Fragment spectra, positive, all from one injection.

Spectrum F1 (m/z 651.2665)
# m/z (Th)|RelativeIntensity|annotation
321.1454|100.00|C16H21N2O5+
303.1352|54.39|C16H19N2O4+
322.1483|18.33|
261.1245|11.79|C14H17N2O3+
304.1384|10.89|
319.1302|6.77|C16H19N2O5+
140.0710|3.55|
320.1371|3.25|
273.1253|3.25|
148.0761|3.17|
Interpretation: Tentative composition C33H39N4O10+. Eluted at 3.4 min.

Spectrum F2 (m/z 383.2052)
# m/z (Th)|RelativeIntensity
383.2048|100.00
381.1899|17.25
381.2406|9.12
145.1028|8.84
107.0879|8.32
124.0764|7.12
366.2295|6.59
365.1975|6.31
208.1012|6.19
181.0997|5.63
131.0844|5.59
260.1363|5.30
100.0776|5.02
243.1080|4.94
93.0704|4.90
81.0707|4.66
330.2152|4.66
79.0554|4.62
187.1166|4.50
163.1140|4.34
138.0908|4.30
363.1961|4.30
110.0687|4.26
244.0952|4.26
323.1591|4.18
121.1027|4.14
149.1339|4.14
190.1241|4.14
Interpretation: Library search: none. No confident formula. Low-mass fragments fit 124.0764 C7H10NO+, 93.0704 C7H9+, 81.0707 C6H9+. Eluted at 3.8 min.

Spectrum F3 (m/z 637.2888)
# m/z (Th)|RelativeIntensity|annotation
287.1394|100.00|C16H19N2O3+
305.1499|93.60|C16H21N2O4+
182.0817|92.33|C9H12NO3+
142.0866|64.79|C7H12NO2+
271.1453|64.75|C16H19N2O2+
164.0705|55.62|C9H10NO2+
148.0761|53.61|C9H10NO+
124.0756|40.72|C7H10NO+
321.1452|24.05|C16H21N2O5+
140.0707|23.40|C7H10NO2+
303.1338|18.51|C16H19N2O4+
323.1611|18.27|C16H23N2O5+
183.0860|15.39|
306.1537|14.40|
329.1495|12.67|C18H21N2O4+
272.1472|12.52|
154.0860|10.79|C8H12NO2+
245.1272|9.30|
288.1433|9.12|
468.2088|7.95|
313.1149|7.53|C12H17N4O6+
593.2939|7.29|
496.2057|7.23|
136.0758|7.17|C8H10NO+
311.1410|7.13|C18H19N2O3+
331.1653|6.98|C18H23N2O4+
322.1475|6.34|
422.2112|6.29|
Interpretation: Tentative composition C33H41N4O9+. This scan alone may not settle the call. Eluted at 3.6 min.

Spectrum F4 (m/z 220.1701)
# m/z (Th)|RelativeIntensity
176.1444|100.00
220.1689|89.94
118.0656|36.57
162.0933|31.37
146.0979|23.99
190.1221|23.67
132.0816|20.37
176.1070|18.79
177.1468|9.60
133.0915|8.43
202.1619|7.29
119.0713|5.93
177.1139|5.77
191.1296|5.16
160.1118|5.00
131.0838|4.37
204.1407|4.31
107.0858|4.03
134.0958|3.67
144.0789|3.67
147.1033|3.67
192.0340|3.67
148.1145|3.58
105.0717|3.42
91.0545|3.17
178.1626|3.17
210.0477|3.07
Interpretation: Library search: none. No confident formula. Low-mass fragments fit 132.0816 C9H10N+, 118.0656 C8H8N+. Eluted at 3.5 min.

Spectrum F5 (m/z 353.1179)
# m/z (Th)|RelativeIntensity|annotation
128.0538|100.00|C6H10NS+
174.0589|79.83|C7H12NO2S+
160.0432|52.88|C6H10NO2S+
114.0371|27.54|C5H8NS+
194.0810|24.16|C10H12NO3+
152.0707|18.48|C8H10NO2+
177.1016|16.22|
100.0401|16.02|C4H6NO2+
136.0756|14.49|C8H10NO+
217.0663|14.12|
91.0546|11.48|C7H7+
263.1196|10.66|
146.0640|10.63|C6H12NOS+
220.0438|9.91|C11H10NO2S+
309.1288|8.61|C15H21N2O3S+ (CO2 lost)
189.0682|8.10|
129.0553|7.51|
164.0550|7.32|C5H10NO5+
292.1309|6.39|
351.2003|6.21|
206.1531|6.07|
162.0905|5.44|
145.0823|5.41|
334.1983|5.35|
166.0856|5.06|
351.2334|4.93|
87.0285|4.85|
92.0577|4.79|
Interpretation: Tentatively Benzylpenicilloic acid, CC1(C)SC(C(NC(=O)Cc2ccccc2)C(=O)O)NC1C(=O)O (C16H20N2O5S, [M+H]+). Eluted at 3.4 min.
Ranked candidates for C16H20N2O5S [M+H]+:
  Benzylpenicilloic acid, CC1(C)SC(C(NC(=O)Cc2ccccc2)C(=O)O)NC1C(=O)O: 66%
  CC1(C)C(C(=O)O)N2C(=O)C(NC(=O)Cc3ccccc3)C2[SH]1O: 7%
  none of these: 27%

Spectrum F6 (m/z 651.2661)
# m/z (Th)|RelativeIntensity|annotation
321.1451|100.00|C16H21N2O5+
303.1349|47.78|C16H19N2O4+
322.1479|17.87|
261.1239|9.67|C14H17N2O3+
304.1378|8.03|
319.1294|5.08|C16H19N2O5+
589.2647|3.08|
140.0714|3.06|
Interpretation: Tentative composition C33H39N4O10+. Eluted at 3.4 min.

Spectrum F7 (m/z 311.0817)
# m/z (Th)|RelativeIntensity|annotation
156.0773|100.00|C6H10N3O2+ (piece *Nc1cc(OC)nc(OC)n1)
108.0449|36.08|C6H6NO+
156.0121|35.21|C6H6NO2S+ (piece *S(=O)(=O)c1ccc(N)cc1)
311.0816|15.72|C12H15N4O4S+ (precursor)
92.0501|14.21|C6H6N+ (piece *c1ccc(N)cc1)
245.1036|10.30|C12H13N4O2+ (H2O2S lost)
154.0620|9.80|C6H8N3O2+ (piece *Nc1cc(OC)nc(OC)n1)
218.0236|8.91|C6H8N3O4S+ (piece *S(=O)(=O)Nc1cc(OC)nc(OC)n1)
173.0592|8.26|
157.0800|7.18|
155.0692|6.67|
230.0808|5.39|
141.0536|4.01|
127.0511|4.00|C5H7N2O2+
Interpretation: [M+H]+ of C12H14N4O4S, probably Sulfadimethoxine, COc1cc(NS(=O)(=O)c2ccc(N)cc2)nc(OC)n1. Likely class: Benzene and substituted derivatives. Eluted at 3.9 min.
Ranked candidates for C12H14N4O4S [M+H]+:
  Sulfadimethoxine, COc1cc(NS(=O)(=O)c2ccc(N)cc2)nc(OC)n1: 79%
  sulphamoprine, COc1cc(OC)nc(NS(=O)(=O)c2ccc(N)cc2)n1: 9%
  Sulfadoxine, COc1ncnc(NS(=O)(=O)c2ccc(N)cc2)c1OC: 5%
  none of these: 7%

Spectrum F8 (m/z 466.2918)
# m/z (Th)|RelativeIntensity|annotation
156.0773|100.00|C6H10N3O2+
110.0717|55.47|C5H8N3+
466.2926|49.10|C24H40N3O6+ (precursor)
157.0785|8.63|
464.2774|7.10|
136.0624|6.72|
111.0745|5.55|
420.2842|4.32|
448.2780|3.68|
338.1242|3.38|
147.1166|3.26|
Interpretation: C24H40N3O6+; most likely C24H39N3O6 as [M+H]+. No structure assigned. Eluted at 3.9 min.

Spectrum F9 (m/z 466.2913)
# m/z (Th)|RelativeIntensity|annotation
156.0772|100.00|C6H10N3O2+
110.0717|58.25|C5H8N3+
466.2899|48.88|C24H40N3O6+ (precursor)
464.2748|23.23|
144.1034|10.47|C7H14NO2+
157.0809|9.50|
420.2878|7.28|C23H38N3O4+ (CH2O2 lost)
136.0625|6.08|
111.0733|4.07|
125.0947|3.88|
84.0819|3.63|
95.0592|3.52|
402.2725|3.30|
Interpretation: C24H40N3O6+; most likely C24H39N3O6 as [M+H]+. No structure assigned. Eluted at 3.8 min.

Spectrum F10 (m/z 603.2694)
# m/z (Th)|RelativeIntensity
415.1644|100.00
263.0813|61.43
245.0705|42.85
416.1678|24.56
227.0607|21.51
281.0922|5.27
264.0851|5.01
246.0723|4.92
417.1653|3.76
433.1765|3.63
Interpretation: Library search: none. Candidate ion formulas, none certain: C32H40N2NaO8+ (96% of fragment height). Eluted at 3.6 min.

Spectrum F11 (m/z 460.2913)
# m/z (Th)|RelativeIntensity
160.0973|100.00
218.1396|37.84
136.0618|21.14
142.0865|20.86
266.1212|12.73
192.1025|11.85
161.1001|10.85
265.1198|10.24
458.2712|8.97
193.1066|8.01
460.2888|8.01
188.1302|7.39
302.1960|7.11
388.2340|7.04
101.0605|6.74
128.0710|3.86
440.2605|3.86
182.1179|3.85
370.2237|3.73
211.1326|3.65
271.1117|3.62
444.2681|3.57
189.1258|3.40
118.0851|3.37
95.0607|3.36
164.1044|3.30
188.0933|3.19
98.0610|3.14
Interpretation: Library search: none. No confident formula. Low-mass fragments fit 160.0973 C7H14NO3+, 101.0605 C5H9O2+. Eluted at 3.7 min.

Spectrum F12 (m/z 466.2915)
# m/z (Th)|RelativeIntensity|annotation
156.0774|100.00|C6H10N3O2+
110.0717|53.08|C5H8N3+
466.2916|36.33|C24H40N3O6+ (precursor)
157.0801|7.97|
420.2867|4.35|C23H38N3O4+ (CH2O2 lost)
111.0743|3.98|
464.2753|3.95|
Interpretation: C24H40N3O6+; most likely C24H39N3O6 as [M+H]+. No structure assigned. Eluted at 3.8 min.

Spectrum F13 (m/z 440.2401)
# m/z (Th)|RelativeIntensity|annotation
440.2390|100.00|C21H34N3O7+ (precursor)
394.2343|89.75|C20H32N3O5+ (CH2O2 lost)
110.0720|32.47|C5H8N3+
395.2358|22.35|
156.0778|9.95|C6H10N3O2+
396.2488|9.44|
376.2232|7.16|C20H30N3O4+ (CH2O2 + H2O lost)
95.0605|4.46|C5H7N2+
83.0609|3.85|C4H7N2+
379.2253|3.81|C20H31N2O5+ (CH3NO2 lost)
112.0860|2.74|
Interpretation: C21H34N3O7+; most likely C21H33N3O7 as [M+H]+. No structure assigned. Eluted at 3.5 min.

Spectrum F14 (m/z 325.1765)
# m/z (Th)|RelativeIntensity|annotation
164.0712|100.00|C9H10NO2+
136.0758|44.29|C8H10NO+
165.0734|12.25|
182.0833|7.09|
105.0699|5.75|C8H9+
166.0844|4.93|
237.0931|4.79|
137.0804|4.48|
145.1001|4.40|
93.0720|4.34|
323.2005|4.32|
268.1932|3.96|
278.1752|3.93|
107.0520|3.89|
109.0659|3.73|
173.0570|3.71|
247.0707|3.71|
173.1006|3.61|
126.0915|3.57|
131.0850|3.45|
263.0743|3.45|
152.0694|3.42|
219.0784|3.38|
133.1014|3.32|
149.0999|3.28|
265.0995|3.10|
119.0846|3.06|
Interpretation: Tentative composition C16H25N2O5+. This ion alone may not settle the call. Eluted at 3.5 min.

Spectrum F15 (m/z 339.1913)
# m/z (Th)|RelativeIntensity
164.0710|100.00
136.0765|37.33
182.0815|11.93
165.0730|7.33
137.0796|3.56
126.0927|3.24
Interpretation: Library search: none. Candidate ion formulas, none certain: C17H27N2O5+ (71% of fragment height). Low-mass fragments fit 136.0765 C8H10NO+. Often a marker: 136.0765 (tyrosine immonium); isomers are possible. Eluted at 3.8 min.

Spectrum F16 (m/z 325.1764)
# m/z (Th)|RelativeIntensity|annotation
164.0712|100.00|C9H10NO2+
136.0762|47.31|C8H10NO+
182.0816|14.49|C9H12NO3+
165.0743|8.35|
137.0798|4.72|
126.0920|4.10|C7H12NO+
Interpretation: Tentative composition C16H25N2O5+. The call may need more than this one scan. Eluted at 3.5 min.

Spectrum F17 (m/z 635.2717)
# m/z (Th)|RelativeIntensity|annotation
470.2654|100.00|
345.1817|98.68|C19H25N2O4+
321.1454|98.29|C16H21N2O5+
344.1749|77.98|C19H24N2O4+•
514.2556|74.22|C27H36N3O7+
303.1339|69.73|C16H19N2O4+
287.1393|29.22|C16H19N2O3+
305.1496|25.17|C16H21N2O4+
343.1665|23.45|C19H23N2O4+
261.1256|18.03|
322.1481|17.08|
304.1359|14.47|
469.2592|13.11|
471.2670|11.43|
346.1855|10.12|
515.2585|10.01|
257.1296|9.63|C15H17N2O2+
512.2371|8.93|
285.1230|8.31|
497.1931|7.56|C26H29N2O8+
148.0754|7.33|C9H10NO+
367.2076|6.34|
306.1562|5.93|C13H24NO7+
288.1404|5.88|
166.0869|5.61|C9H12NO2+
170.0804|5.21|
273.1223|4.68|
180.1018|4.48|C10H14NO2+
Interpretation: C33H39N4O9+; most likely C33H38N4O9 as [M+H]+. No structure assigned. This scan alone may not settle the call. Eluted at 3.9 min.

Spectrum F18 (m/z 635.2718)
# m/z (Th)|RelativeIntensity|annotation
321.1445|100.00|C16H21N2O5+
305.1494|70.70|C16H21N2O4+
303.1346|48.66|C16H19N2O4+
287.1421|28.15|C19H17N3+•
322.1492|18.79|
450.2040|15.39|C25H28N3O5+
148.0772|14.97|C9H10NO+
361.1763|14.39|C19H25N2O5+
591.2809|12.71|C32H39N4O7+ (CO2 lost)
451.2109|11.93|C22H31N2O8+
306.1543|11.91|
261.1239|11.43|C14H17N2O3+
140.0704|11.36|C7H10NO2+
317.1522|11.14|C17H21N2O4+
353.1006|9.97|C15H17N2O8+
592.2841|9.61|
295.0989|9.19|
288.1456|8.94|
304.1386|7.86|
182.0822|7.19|C9H12NO3+
315.1361|6.41|C17H19N2O4+
313.1119|6.31|
271.1403|6.23|
362.1770|5.79|
316.1422|5.77|
617.2665|5.75|
363.1816|5.18|
327.1302|4.83|C13H19N4O6+
Interpretation: Tentative composition C33H39N4O9+. This scan alone may not settle the call. Eluted at 3.8 min.

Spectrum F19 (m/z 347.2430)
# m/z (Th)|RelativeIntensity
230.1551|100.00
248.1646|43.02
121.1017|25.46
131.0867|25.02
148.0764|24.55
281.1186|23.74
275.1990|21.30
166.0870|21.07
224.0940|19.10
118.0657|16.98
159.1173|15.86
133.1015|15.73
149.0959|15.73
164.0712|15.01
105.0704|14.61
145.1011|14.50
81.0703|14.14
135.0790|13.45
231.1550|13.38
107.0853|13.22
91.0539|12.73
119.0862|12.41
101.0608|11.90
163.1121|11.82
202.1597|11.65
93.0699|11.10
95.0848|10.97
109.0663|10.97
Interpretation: Tentative composition C18H35O6+. This scan alone may not settle the call. Eluted at 3.9 min.

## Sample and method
Organism or sample type: Ceratotherium simum simum
MS platform: maXis
Study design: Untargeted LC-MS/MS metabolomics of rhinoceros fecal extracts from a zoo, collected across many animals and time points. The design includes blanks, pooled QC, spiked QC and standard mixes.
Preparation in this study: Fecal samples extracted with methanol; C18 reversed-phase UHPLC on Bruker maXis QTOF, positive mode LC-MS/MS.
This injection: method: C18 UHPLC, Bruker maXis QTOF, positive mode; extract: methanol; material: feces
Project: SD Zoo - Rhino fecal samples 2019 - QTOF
